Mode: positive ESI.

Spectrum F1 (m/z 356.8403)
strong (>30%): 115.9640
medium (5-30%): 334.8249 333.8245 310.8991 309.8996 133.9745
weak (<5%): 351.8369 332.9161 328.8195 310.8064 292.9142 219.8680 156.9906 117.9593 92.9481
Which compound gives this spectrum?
Likely inorganic or metal-containing ion. It comes off at 2.9 min.

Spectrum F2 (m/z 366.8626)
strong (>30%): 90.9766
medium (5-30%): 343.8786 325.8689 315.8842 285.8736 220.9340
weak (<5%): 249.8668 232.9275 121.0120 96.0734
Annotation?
Likely inorganic or metal-containing ion. It comes off at 3.3 min.

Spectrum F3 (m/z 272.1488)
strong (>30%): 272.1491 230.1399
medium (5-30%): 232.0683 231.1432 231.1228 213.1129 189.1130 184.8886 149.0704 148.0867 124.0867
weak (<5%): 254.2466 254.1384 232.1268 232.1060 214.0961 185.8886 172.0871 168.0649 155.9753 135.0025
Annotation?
Ion formula probably C14H18N5O+. Another ion of the same compound would help confirm this. It comes off at 2.8 min.
Fragment ions: 272.1491 precursor; 231.1228 C12H15N4O+ (loss of C2H3N); 230.1399 C12H16N5+ (loss of C2H2O); 213.1129 C12H13N4+ (loss of C2H5NO); 189.1130 C10H13N4+ (loss of C4H5NO); 149.0704 C8H9N2O+ (loss of C6H9N3); 148.0867 C8H10N3+ (loss of C6H8N2O); 124.0867 C6H10N3+ (loss of C8H8N2O)

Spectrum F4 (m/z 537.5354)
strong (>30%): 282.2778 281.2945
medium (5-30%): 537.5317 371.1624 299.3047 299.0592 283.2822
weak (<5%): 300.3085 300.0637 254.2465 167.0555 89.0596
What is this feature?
[M+H]+ of C34H68N2O2; a weak lead is N-[2-(hexadecanoylamino)ethyl]hexadecanamide, CCCCCCCCCCCCCCCC(=O)NCCNC(=O)CCCCCCCCCCCCCCC or something close to it. It comes off at 2.6 min.
Fragment ions: 537.5317 precursor; 299.3047 C18H39N2O+; 282.2778 C18H36NO+; 281.2945 C18H37N2+
Chance of each structure for C34H68N2O2 [M+H]+: N-[2-(hexadecanoylamino)ethyl]hexadecanamide, CCCCCCCCCCCCCCCC(=O)NCCNC(=O)CCCCCCCCCCCCCCC (0.67); none of these (0.33)

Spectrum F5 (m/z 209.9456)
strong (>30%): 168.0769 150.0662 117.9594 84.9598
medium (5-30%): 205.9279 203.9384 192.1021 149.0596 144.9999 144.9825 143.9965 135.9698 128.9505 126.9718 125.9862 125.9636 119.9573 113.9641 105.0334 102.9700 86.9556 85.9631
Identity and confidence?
Likely inorganic or metal-containing ion. It comes off at 3.5 min.

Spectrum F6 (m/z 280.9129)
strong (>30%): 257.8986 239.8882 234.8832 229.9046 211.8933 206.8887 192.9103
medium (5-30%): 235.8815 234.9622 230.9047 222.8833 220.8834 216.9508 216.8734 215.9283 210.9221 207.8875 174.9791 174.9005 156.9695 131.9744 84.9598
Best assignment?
Likely inorganic or metal-containing ion. It comes off at 3.1 min.

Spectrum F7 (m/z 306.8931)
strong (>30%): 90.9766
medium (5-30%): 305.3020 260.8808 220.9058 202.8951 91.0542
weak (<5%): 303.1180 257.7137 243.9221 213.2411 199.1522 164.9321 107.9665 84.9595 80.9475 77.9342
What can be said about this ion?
Likely inorganic or metal-containing ion. It comes off at 5.1 min.

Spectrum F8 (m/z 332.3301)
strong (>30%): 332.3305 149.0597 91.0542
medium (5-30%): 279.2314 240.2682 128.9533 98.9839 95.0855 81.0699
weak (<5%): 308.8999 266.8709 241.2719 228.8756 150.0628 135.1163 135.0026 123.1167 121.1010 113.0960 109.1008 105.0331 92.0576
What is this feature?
Composition C23H42N+; not identified further. It comes off at 1.9 min.

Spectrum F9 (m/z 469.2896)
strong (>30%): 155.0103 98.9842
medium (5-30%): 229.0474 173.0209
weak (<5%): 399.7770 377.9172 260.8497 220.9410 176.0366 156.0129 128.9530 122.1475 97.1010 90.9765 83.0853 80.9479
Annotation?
Tentatively the lipid LPG O-16:1 (C22H45O8P, [M+H]+). It comes off at 2.0 min.
Fragment ions: 229.0474 C6H14O7P+; 173.0209 C3H10O6P+; 155.0103 C3H8O5P+; 98.9842 H4O4P+; 83.0853 C6H11+

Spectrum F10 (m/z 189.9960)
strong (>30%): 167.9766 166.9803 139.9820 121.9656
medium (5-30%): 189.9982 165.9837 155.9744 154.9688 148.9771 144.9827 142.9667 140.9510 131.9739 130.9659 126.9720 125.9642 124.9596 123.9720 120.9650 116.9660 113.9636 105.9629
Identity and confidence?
Likely inorganic or metal-containing ion. It comes off at 3.6 min.

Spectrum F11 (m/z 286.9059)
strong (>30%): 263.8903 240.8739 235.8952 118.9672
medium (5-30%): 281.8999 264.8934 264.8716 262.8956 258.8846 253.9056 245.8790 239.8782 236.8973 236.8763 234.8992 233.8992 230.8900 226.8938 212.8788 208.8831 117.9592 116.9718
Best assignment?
Likely inorganic or metal-containing ion. It comes off at 3.0 min.

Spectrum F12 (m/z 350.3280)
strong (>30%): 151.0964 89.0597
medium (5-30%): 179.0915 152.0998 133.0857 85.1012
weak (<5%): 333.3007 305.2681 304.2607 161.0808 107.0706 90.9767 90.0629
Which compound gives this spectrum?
C19H44NO4+; most likely C19H40O4 as [M+NH4]+. No structure assigned. This scan alone may not settle the call. It comes off at 2.6 min.
Fragment ions: 333.3007 C19H41O4+ (loss of NH3); 151.0964 C6H15O4+ (loss of C13H29N); 107.0706 C4H11O3+; 85.1012 C6H13+
Chance of each structure for C19H40O4 [M+NH4]+: 2-[2-(2-tridecoxyethoxy)ethoxy]ethanol, CCCCCCCCCCCCCOCCOCCOCCO (0.46); 2-[2-[2-(11-methyldodecoxy)ethoxy]ethoxy]ethanol, CC(C)CCCCCCCCCCOCCOCCOCCO (0.06); none of these (0.48)

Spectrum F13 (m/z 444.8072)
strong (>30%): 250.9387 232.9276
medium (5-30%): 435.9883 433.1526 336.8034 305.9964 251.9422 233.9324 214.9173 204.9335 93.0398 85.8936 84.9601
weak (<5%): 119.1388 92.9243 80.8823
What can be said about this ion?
Likely inorganic or metal-containing ion. It comes off at 3.2 min.

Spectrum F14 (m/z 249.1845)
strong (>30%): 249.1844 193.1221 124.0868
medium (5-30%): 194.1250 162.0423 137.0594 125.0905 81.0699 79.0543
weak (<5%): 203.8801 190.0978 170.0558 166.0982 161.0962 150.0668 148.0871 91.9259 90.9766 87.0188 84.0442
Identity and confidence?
Tentatively 3',5'-Bis(tert-butyl)-4'-hydroxyacetophenone, CC(=O)c1cc(C(C)(C)C)c(O)c(C(C)(C)C)c1 (C16H24O2, [M+H]+). It comes off at 2.2 min.
Fragment ions: 249.1844 precursor; 193.1221 C12H17O2+ (loss of C4H8); 161.0962 C11H13O+ (loss of C5H12O); 137.0594 C8H9O2+ (loss of C8H16); 81.0699 C6H9+ (loss of C10H16O2); 79.0543 C6H7+ (loss of C10H18O2)
Chance of each structure for C16H24O2 [M+H]+: 3',5'-Bis(tert-butyl)-4'-hydroxyacetophenone, CC(=O)c1cc(C(C)(C)C)c(O)c(C(C)(C)C)c1 (0.68); methyl 3,5-ditert-butylbenzoate, COC(=O)c1cc(C(C)(C)C)cc(C(C)(C)C)c1 (0.06); 3,5-ditert-butyl-2-methoxybenzaldehyde, COc1c(C=O)cc(C(C)(C)C)cc1C(C)(C)C (0.04); none of these (0.22)

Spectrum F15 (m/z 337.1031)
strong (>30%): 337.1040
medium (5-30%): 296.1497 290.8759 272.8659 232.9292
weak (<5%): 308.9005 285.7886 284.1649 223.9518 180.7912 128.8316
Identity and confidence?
Composition C18H18NaO5+; not identified further. Another ion of the same compound would help confirm this. It comes off at 3.1 min.

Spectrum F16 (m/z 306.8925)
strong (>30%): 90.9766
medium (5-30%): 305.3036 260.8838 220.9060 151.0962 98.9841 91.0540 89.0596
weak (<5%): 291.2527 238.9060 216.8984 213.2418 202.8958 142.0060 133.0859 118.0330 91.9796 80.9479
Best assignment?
Unassigned. It comes off at 2.2 min.

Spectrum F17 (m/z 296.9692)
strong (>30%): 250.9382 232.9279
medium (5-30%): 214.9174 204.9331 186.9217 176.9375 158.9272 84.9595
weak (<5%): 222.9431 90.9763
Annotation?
Likely inorganic or metal-containing ion. It comes off at 1.2 min.

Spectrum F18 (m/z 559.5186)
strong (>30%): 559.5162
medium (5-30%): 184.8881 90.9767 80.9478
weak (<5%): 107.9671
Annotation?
Ion formula probably C34H68N2NaO2+. Another ion of the same compound would help confirm this. It comes off at 2.8 min.

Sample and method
Acquired on: Q Exactive
This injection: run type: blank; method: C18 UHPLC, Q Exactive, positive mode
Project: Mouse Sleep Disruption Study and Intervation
Tags: Sleep Disruption
MassIVE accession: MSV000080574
